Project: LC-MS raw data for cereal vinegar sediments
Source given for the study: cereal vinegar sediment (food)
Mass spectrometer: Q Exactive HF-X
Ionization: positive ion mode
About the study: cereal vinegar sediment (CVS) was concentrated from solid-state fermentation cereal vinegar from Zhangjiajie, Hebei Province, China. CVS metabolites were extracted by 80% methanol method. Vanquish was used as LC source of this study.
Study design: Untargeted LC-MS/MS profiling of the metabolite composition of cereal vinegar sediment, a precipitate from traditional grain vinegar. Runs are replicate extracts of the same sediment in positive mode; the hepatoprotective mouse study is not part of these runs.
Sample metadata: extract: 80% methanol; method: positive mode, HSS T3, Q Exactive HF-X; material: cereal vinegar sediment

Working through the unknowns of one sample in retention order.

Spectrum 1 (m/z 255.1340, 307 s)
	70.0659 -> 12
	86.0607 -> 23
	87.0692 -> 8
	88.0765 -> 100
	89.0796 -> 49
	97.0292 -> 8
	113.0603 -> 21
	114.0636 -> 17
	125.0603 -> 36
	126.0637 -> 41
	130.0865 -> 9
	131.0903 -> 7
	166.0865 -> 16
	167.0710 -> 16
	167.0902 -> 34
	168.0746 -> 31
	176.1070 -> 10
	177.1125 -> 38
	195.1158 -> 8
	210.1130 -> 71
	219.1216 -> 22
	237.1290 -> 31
Neutral losses: CH3NO to 210.1130. Fragments with one fitting formula: 130.0865 C6H12NO2+, 125.0603 C7H9O2+, 113.0603 C6H9O2+, 97.0292 C5H5O2+, 88.0765 C4H10NO+, 86.0607 C4H8NO+, 70.0659 C4H8N+. No formula scored well. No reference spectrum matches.

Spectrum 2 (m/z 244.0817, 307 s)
	70.0659 -> 91 C4H8N+ (C6H6O6 lost)
	72.0816 -> 53 C4H10N+ (C6H4O6 lost)
	84.0452 -> 37 C4H6NO+ (C6H8O5 lost)
	84.0815 -> 23 C5H10N+ (C5H4O6 lost)
	86.0971 -> 18
	97.0291 -> 70 C5H5O2+ (C5H9NO4 lost)
	112.0763 -> 46 C6H10NO+ (C4H4O5 lost)
	130.0504 -> 100 C5H8NO3+ (C5H6O3 lost)
	138.0917 -> 30 C8H12NO+ (C2H2O5 lost)
	142.0503 -> 17 C6H8NO3+ (C4H6O3 lost)
	143.0582 -> 37
	147.0768 -> 17
	162.0556 -> 18 C9H8NO2+ (CH6O4 lost)
	166.0867 -> 87 C9H12NO2+ (CH2O4 lost)
	170.1010 -> 36
	180.0661 -> 50 C9H10NO3+ (CH2O2 + H2O lost)
	184.0974 -> 58
	198.0761 -> 22 C9H12NO4+ (CH2O2 lost)
	198.0952 -> 90
	198.1134 -> 18
	208.0970 -> 22
	226.0708 -> 67
Likely formula C10H13NO6 ([M+H]+, ion C10H14NO6+). Likely class: Carboxylic acids and derivatives. (p = 0.88)

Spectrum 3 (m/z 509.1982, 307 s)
	69.0343 -> 10 C4H5O+
	70.0660 -> 15 C4H8N+
	73.0295 -> 11 C3H5O2+
	85.0291 -> 28 C4H5O2+
	97.0291 -> 22 C5H5O2+
	110.0720 -> 17
	127.0396 -> 15 C6H7O3+
	130.0502 -> 22 C5H8NO3+
	209.0930 -> 9 C10H13N2O3+
	226.0717 -> 12 C10H12NO5+
	227.0755 -> 12
	227.1035 -> 16 C10H15N2O4+
	245.1136 -> 45 C10H17N2O5+
	251.1036 -> 18 C12H15N2O4+
	269.1141 -> 23 C12H17N2O5+
	287.1248 -> 29 C12H19N2O6+
	291.1460 -> 9 C13H23O7+
	305.1360 -> 32 C12H21N2O7+
	311.1256 -> 16 C14H19N2O6+ (C6H14O7 lost)
	329.1357 -> 100 C14H21N2O7+ (C6H12O6 lost)
	347.1459 -> 82 C14H23N2O8+ (C6H10O5 lost)
	491.1875 -> 10 C20H31N2O12+ (H2O lost)
Likely formula C20H32N2O13 ([M+H]+, ion C20H33N2O13+). (p = 0.84)

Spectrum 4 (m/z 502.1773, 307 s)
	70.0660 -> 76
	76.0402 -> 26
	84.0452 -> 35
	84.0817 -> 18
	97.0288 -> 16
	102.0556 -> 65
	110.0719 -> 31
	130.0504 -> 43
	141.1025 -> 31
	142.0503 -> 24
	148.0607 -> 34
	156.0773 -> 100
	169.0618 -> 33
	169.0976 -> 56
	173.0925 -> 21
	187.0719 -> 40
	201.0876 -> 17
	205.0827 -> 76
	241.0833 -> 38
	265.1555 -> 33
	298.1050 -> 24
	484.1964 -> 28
Fragments with one fitting formula: 173.0925 C7H13N2O3+, 169.0976 C8H13N2O2+, 169.0618 C7H9N2O3+, 156.0773 C6H10N3O2+, 142.0503 C6H8NO3+, 130.0504 C5H8NO3+, 110.0719 C5H8N3+, 102.0556 C4H8NO2+, 97.0288 C5H5O2+, 84.0817 C5H10N+, 84.0452 C4H6NO+, 76.0402 C2H6NO2+, 70.0660 C4H8N+. Tentative formulas, best first: C19H28N5O11+ (96% of fragment height). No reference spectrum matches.

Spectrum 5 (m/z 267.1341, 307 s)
	60.0452 -> 4 C2H6NO+
	69.0707 -> 3 C5H9+ (C8H10N2O4 lost)
	70.0659 -> 5 C4H8N+ (C9H11NO4 lost)
	72.0452 -> 9 C3H6NO+ (C10H13NO3 lost)
	72.0817 -> 4 C4H10N+ (C9H9NO4 lost)
	84.0815 -> 7 C5H10N+ (C8H9NO4 lost)
	86.0972 -> 26 C5H12N+ (C8H7NO4 lost)
	96.0451 -> 13 C5H6NO+ (C8H13NO3 lost)
	110.0717 -> 3
	112.0763 -> 18 C6H10NO+ (C7H9NO3 lost)
	126.0919 -> 4 C7H12NO+ (C6H7NO3 lost)
	128.1075 -> 20 C7H14NO+ (C6H5NO3 lost)
	138.0556 -> 4 C7H8NO2+ (C6H11NO2 lost)
	207.0771 -> 10 C10H11N2O3+ (C3H8O lost)
	209.1288 -> 2 C11H17N2O2+ (C2H2O2 lost)
	221.0895 -> 2
	223.1447 -> 13 C12H19N2O2+ (CO2 lost)
	237.0876 -> 9 C11H13N2O4+ (C2H6 lost)
	249.0874 -> 23
	249.1236 -> 4 C13H17N2O3+ (H2O lost)
	250.1143 -> 5
	267.1346 -> 100 precursor
Ion formula probably C13H19N2O4+. (p = 0.89)

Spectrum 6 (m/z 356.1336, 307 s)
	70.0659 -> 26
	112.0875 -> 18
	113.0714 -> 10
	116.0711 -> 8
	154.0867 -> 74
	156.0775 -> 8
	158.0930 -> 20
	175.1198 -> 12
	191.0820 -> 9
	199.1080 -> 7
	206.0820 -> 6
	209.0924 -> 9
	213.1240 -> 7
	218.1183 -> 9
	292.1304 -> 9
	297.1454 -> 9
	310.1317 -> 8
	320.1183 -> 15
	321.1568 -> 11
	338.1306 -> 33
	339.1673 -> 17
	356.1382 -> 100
Fragments with one fitting formula: 158.0930 C6H12N3O2+, 156.0775 C6H10N3O2+, 154.0867 C8H12NO2+, 116.0711 C5H10NO2+, 113.0714 C5H9N2O+, 112.0875 C5H10N3+, 70.0659 C4H8N+. No formula scored well. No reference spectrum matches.

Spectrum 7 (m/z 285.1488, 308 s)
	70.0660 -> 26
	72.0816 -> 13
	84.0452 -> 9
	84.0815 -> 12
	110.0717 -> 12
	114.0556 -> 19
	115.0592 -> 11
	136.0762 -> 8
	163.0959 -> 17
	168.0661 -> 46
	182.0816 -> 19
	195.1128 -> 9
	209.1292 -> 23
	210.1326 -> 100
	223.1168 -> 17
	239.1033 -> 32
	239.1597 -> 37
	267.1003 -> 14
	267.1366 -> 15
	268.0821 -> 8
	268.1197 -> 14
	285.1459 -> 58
Fragments with one fitting formula: 136.0762 C8H10NO+, 110.0717 C5H8N3+, 84.0815 C5H10N+, 84.0452 C4H6NO+, 72.0816 C4H10N+, 70.0660 C4H8N+. No formula scored well. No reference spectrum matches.

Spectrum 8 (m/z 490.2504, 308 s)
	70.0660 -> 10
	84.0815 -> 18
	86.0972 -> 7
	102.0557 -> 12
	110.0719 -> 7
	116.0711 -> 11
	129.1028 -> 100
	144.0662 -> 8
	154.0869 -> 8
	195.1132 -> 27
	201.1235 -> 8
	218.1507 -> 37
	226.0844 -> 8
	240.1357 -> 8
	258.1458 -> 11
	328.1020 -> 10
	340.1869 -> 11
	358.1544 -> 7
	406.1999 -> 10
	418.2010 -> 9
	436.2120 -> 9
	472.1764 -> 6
Fragments with one fitting formula: 154.0869 C8H12NO2+, 144.0662 C6H10NO3+, 129.1028 C6H13N2O+, 116.0711 C5H10NO2+, 110.0719 C5H8N3+, 102.0557 C4H8NO2+, 86.0972 C5H12N+, 84.0815 C5H10N+, 70.0660 C4H8N+. No formula scored well. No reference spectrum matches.

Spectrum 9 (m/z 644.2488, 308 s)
	70.0661 -> 19 C4H8N+
	73.0292 -> 16 C3H5O2+
	84.0452 -> 41 C4H6NO+
	97.0292 -> 19 C5H5O2+
	101.0717 -> 40 C4H9N2O+
	102.0557 -> 44 C4H8NO2+
	129.0665 -> 24 C5H9N2O2+
	130.0506 -> 40 C5H8NO3+
	147.0769 -> 77 C5H11N2O3+
	195.0780 -> 12 C9H11N2O3+
	212.1035 -> 15 C9H14N3O3+
	213.0874 -> 18 C9H13N2O4+
	223.0720 -> 12 C10H11N2O4+
	240.0986 -> 83 C10H14N3O4+
	241.0828 -> 100 C10H13N2O5+
	242.1035 -> 13
	257.1251 -> 14
	258.1088 -> 65 C10H16N3O5+
	259.0930 -> 13 C10H15N2O6+
	351.1309 -> 16
	352.1152 -> 40 C15H18N3O7+
	369.1417 -> 44
Ion formula probably C25H38N7O13+. (p = 0.77)

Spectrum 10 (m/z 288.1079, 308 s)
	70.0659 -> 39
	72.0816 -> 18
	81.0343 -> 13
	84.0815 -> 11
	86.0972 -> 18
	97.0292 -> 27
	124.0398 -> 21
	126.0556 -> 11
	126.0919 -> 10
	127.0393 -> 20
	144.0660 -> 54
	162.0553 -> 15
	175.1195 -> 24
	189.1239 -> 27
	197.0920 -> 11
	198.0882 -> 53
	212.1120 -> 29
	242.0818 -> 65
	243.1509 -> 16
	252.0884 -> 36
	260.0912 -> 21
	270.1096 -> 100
Ion formula probably C12H18NO7+. A better scan would help confirm this.

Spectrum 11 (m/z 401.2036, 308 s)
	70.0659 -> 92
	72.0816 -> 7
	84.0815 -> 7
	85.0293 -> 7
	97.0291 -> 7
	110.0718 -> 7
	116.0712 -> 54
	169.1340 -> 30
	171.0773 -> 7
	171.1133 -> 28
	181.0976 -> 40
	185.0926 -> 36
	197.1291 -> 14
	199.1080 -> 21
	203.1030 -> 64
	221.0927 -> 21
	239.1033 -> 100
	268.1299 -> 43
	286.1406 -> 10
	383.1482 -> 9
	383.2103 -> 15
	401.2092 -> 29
Fragments with one fitting formula: 171.1133 C8H15N2O2+, 171.0773 C7H11N2O3+, 169.1340 C9H17N2O+, 116.0712 C5H10NO2+, 110.0718 C5H8N3+, 97.0291 C5H5O2+, 85.0293 C4H5O2+, 84.0815 C5H10N+, 72.0816 C4H10N+, 70.0659 C4H8N+. No formula scored well. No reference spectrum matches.

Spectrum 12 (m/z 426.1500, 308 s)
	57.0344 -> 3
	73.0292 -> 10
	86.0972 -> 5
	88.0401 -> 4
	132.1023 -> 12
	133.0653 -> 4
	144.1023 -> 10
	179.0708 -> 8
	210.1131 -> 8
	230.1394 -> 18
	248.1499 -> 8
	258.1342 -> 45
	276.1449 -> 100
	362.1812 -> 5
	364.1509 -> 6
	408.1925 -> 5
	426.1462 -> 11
Tentative formulas, best first: C18H24N3O9+ (93% of fragment height). If right, neutral C18H23N3O9, [M+H]+. Under C18H24N3O9+: fragment formulas: 364.1509 C17H22N3O6+, 258.1342 C12H20NO5+, 230.1394 C11H20NO4+, 210.1131 C11H16NO3+, 179.0708 C10H11O3+, 144.1023 C7H14NO2+, 132.1023 C6H14NO2+, 88.0401 C3H6NO2+, 86.0972 C5H12N+, 73.0292 C3H5O2+. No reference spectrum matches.

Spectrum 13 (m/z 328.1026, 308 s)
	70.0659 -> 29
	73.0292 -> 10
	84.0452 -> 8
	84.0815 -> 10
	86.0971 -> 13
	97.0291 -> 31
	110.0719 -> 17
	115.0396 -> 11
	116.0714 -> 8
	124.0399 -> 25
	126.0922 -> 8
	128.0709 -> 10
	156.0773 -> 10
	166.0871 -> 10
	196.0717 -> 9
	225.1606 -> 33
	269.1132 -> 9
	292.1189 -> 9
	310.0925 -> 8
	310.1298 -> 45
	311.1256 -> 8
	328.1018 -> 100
Neutral losses: H2O to 310.0925. Fragments with one fitting formula: 156.0773 C6H10N3O2+, 128.0709 C6H10NO2+, 126.0922 C7H12NO+, 124.0399 C6H6NO2+, 116.0714 C5H10NO2+, 115.0396 C5H7O3+, 110.0719 C5H8N3+, 97.0291 C5H5O2+, 86.0971 C5H12N+, 84.0815 C5H10N+, 84.0452 C4H6NO+, 73.0292 C3H5O2+, 70.0659 C4H8N+. No formula scored well. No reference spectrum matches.

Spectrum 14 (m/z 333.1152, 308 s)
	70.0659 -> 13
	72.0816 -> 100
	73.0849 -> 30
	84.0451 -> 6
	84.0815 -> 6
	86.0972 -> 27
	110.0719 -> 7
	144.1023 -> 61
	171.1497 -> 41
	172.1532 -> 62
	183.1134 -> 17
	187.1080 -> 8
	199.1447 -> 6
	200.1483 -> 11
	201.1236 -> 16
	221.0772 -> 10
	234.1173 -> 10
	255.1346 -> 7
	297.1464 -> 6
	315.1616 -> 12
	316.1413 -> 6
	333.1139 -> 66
Fragments with one fitting formula: 110.0719 C5H8N3+, 86.0972 C5H12N+, 84.0815 C5H10N+, 84.0451 C4H6NO+, 72.0816 C4H10N+, 70.0659 C4H8N+. No formula scored well. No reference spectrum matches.

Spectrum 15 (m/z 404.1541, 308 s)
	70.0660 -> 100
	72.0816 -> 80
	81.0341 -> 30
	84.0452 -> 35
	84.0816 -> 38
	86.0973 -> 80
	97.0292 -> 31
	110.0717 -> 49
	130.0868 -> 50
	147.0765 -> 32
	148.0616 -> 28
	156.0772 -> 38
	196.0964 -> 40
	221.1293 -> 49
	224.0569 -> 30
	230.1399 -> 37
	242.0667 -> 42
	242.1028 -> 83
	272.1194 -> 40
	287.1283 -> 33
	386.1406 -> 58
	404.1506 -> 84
Neutral losses: C6H10O5 to 242.1028. Fragments with one fitting formula: 156.0772 C6H10N3O2+, 147.0765 C5H11N2O3+, 130.0868 C6H12NO2+, 110.0717 C5H8N3+, 97.0292 C5H5O2+, 86.0973 C5H12N+, 84.0816 C5H10N+, 84.0452 C4H6NO+, 81.0341 C5H5O+, 72.0816 C4H10N+, 70.0660 C4H8N+. Tentative formulas, best first: C16H23N5NaO6+ (90% of fragment height). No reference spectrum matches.

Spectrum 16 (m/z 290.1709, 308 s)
	55.0550 -> 4 C4H7+
	70.0659 -> 7 C4H8N+
	72.0816 -> 100 C4H10N+
	74.0608 -> 29 C3H8NO+
	84.0452 -> 4
	86.0971 -> 12 C5H12N+
	116.0711 -> 6 C5H10NO2+ (C7H14N2O3 lost)
	128.0714 -> 3
	128.1074 -> 26 C7H14NO+ (C5H10N2O4 lost)
	138.0919 -> 5 C8H12NO+ (C4H12N2O4 lost)
	148.0609 -> 6 C5H10NO4+ (C7H14N2O lost)
	155.1183 -> 8 C8H15N2O+ (C4H9NO4 lost)
	157.1340 -> 12 C8H17N2O+ (C4H7NO4 lost)
	158.0819 -> 4 C7H12NO3+ (C5H12N2O2 lost)
	158.1183 -> 4
	173.0930 -> 12 C7H13N2O3+ (C5H11NO2 lost)
	173.1289 -> 72 C8H17N2O2+ (C4H7NO3 lost)
	183.1132 -> 5 C9H15N2O2+ (C3H9NO3 lost)
	191.1030 -> 84 C7H15N2O4+ (C5H9NO lost)
	201.0898 -> 7
	201.1238 -> 32 C9H17N2O3+ (C3H7NO2 lost)
	272.1609 -> 4
[M+H]+ of C12H23N3O5; a weak lead is Val-Thr-Ala, CC(NC(=O)C(NC(=O)C(N)C(C)C)C(C)O)C(=O)O or something close to it. (p = 0.50).
Candidates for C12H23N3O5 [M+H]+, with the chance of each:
Val-Thr-Ala, CC(NC(=O)C(NC(=O)C(N)C(C)C)C(C)O)C(=O)O, p=41%
none of these, p=59%

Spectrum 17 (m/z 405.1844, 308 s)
	70.0659 -> 11 C4H8N+
	72.0817 -> 9 C4H10N+
	86.0972 -> 100 C5H12N+
	130.0504 -> 9 C5H8NO3+
	130.0869 -> 10 C6H12NO2+
	148.0609 -> 41
	164.1074 -> 22 C10H14NO+
	173.1291 -> 23 C8H17N2O2+
	194.1178 -> 10 C11H16NO2+
	196.1338 -> 19 C11H18NO2+
	201.1241 -> 13 C9H17N2O3+
	205.0826 -> 23
	212.1286 -> 16 C11H18NO3+ (C5H8N5NaO2 lost)
	216.0868 -> 10
	226.0719 -> 10
	230.1396 -> 44
	261.1451 -> 11
	292.1144 -> 14 C11H17N4NaO4+•
	339.1558 -> 63
	369.1696 -> 17
	387.1818 -> 21
	405.1892 -> 28 precursor
Ion formula probably C16H26N6NaO5+. This ion alone may not settle the call. (p = 0.64)

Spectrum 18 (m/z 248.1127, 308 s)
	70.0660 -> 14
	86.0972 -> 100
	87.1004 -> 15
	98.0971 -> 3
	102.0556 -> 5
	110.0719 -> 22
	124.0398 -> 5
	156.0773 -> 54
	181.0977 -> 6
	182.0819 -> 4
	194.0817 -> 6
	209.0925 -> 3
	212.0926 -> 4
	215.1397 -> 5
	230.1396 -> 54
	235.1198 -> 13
The ion is C10H18NO6+. This ion alone may not settle the call.

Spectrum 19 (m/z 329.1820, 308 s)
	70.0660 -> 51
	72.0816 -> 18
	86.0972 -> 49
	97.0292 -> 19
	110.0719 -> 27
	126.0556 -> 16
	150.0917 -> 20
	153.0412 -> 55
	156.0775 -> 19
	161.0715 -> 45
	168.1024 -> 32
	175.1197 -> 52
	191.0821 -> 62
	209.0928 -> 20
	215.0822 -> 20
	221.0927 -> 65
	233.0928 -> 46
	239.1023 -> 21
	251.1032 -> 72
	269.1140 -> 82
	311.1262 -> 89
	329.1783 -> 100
Fragments with one fitting formula: 156.0775 C6H10N3O2+, 150.0917 C9H12NO+, 126.0556 C6H8NO2+, 110.0719 C5H8N3+, 97.0292 C5H5O2+, 86.0972 C5H12N+, 72.0816 C4H10N+, 70.0660 C4H8N+. No formula scored well. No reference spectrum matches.

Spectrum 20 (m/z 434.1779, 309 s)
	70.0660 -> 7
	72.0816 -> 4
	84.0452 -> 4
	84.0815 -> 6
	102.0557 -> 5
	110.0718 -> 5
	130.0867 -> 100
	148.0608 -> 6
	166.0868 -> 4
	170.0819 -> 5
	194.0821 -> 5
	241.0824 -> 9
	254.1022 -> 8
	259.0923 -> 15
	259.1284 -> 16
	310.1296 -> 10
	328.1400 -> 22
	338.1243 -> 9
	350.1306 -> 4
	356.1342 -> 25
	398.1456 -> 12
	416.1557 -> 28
Fragments with one fitting formula: 130.0867 C6H12NO2+, 84.0815 C5H10N+, 70.0660 C4H8N+. No formula scored well. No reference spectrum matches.

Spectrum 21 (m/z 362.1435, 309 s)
	70.0659 -> 25 C4H8N+
	72.0816 -> 31 C4H10N+
	81.0343 -> 8 C5H5O+
	84.0816 -> 8 C5H10N+
	86.0608 -> 7 C4H8NO+
	86.0971 -> 13 C5H12N+
	97.0292 -> 9 C5H5O2+
	130.0867 -> 100 C6H12NO2+
	137.0601 -> 23 C8H9O2+
	144.1023 -> 9 C7H14NO2+
	148.0610 -> 13 C5H10NO4+
	153.0549 -> 7 C8H9O3+
	182.0817 -> 11 C9H12NO3+ (C6H12O6 lost)
	187.1082 -> 36
	194.0816 -> 7 C10H12NO3+ (C5H12O6 lost)
	229.1555 -> 21
	230.1397 -> 18 C11H20NO4+ (C4H4O5 lost)
	252.1235 -> 9 C13H18NO4+ (C2H6O5 lost)
	270.0977 -> 7 C12H16NO6+ (C3H8O3 lost)
	274.1410 -> 13
	298.1364 -> 7
	362.1404 -> 27
Ion formula probably C15H24NO9+. This ion alone may not settle the call. (p = 0.56)

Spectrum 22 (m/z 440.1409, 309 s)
	70.0659 -> 9 C4H8N+
	85.0292 -> 5 C4H5O2+
	86.0972 -> 5 C5H12N+
	97.0290 -> 4 C5H5O2+
	110.0720 -> 7 C5H8N3+
	152.0573 -> 24 C5H6N5O+
	188.0569 -> 5
	258.1345 -> 5
	259.1371 -> 5
	260.1399 -> 4 C14H18N3O2+ (C3H4N2O7 lost)
	276.1445 -> 6
	277.1477 -> 5
	278.0881 -> 6 C10H16NO8+ (C7H6N4O lost)
	278.1496 -> 6
	296.1002 -> 100 C11H14N5O5+ (C6H8O4 lost)
	302.0897 -> 6 C13H12N5O4+ (C4H10O5 lost)
	314.0900 -> 10 C14H12N5O4+ (C3H10O5 lost)
	332.0997 -> 30
	350.1095 -> 5
	362.1099 -> 6 C15H16N5O6+ (C2H6O3 lost)
	422.1317 -> 8 C17H20N5O8+ (H2O lost)
	440.1398 -> 17 precursor
Ion formula probably C17H22N5O9+. (p = 0.75)
